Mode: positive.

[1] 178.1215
91.0552   999 (C7H7+ (loss of C4H9NO)) | 119.0498   282 (C8H7O+ (loss of C3H9N)) | 105.0468   171 | 92.0570   157 | 121.0624   136 | 93.0692   132 (C7H9+ (loss of C4H7NO)) | 117.0586   132 | 93.0557   114 | 151.0978   93 | 178.1232   89 (precursor) | 130.9250   64 | 148.0766   46 (C9H10NO+ (loss of C2H6))
Assignment: The ion is C11H16NO+. A better scan would help confirm this. Estimated probability 0.94. Elutes at 4.9 min.
Structure candidates for C11H16NO [M]+, most likely first: (2-formylphenyl)methyl-trimethylazanium, C[N+](C)(C)Cc1ccccc1C=O: 31%; (4-formylphenyl)methyl-trimethylazanium, C[N+](C)(C)Cc1ccc(C=O)cc1: 20%; trimethyl-(2-oxo-1-phenylethyl)azanium, C[N+](C)(C)C(C=O)c1ccccc1: 4%; trimethyl(phenacyl)azanium, C[N+](C)(C)CC(=O)c1ccccc1: 4%; none of these: 41%

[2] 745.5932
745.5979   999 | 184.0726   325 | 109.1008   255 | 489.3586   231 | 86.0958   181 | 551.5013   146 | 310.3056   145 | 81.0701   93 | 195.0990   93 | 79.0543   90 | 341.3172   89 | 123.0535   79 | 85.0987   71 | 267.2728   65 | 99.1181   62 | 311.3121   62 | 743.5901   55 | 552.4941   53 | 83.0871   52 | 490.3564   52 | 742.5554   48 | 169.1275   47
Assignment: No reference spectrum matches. No confident formula. Low-mass fragments fit 99.1181 C7H15+, 86.0958 C5H12N+, 83.0871 C6H11+, 81.0701 C6H9+. Elutes at 5.0 min.

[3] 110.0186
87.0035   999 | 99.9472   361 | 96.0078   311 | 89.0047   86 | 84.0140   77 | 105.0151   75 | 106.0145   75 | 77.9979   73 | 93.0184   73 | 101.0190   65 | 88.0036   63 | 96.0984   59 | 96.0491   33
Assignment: Probably not a sample metabolite as such: magnesium adduct ion, MgC2H7O2Na+. A better scan would help confirm this. Estimated probability 0.80. Elutes at 6.8 min.

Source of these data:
Acquired on: maXis
Study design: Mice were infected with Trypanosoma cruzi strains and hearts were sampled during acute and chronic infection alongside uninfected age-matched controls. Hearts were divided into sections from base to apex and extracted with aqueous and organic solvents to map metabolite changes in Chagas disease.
This injection: run type: blank
Dataset: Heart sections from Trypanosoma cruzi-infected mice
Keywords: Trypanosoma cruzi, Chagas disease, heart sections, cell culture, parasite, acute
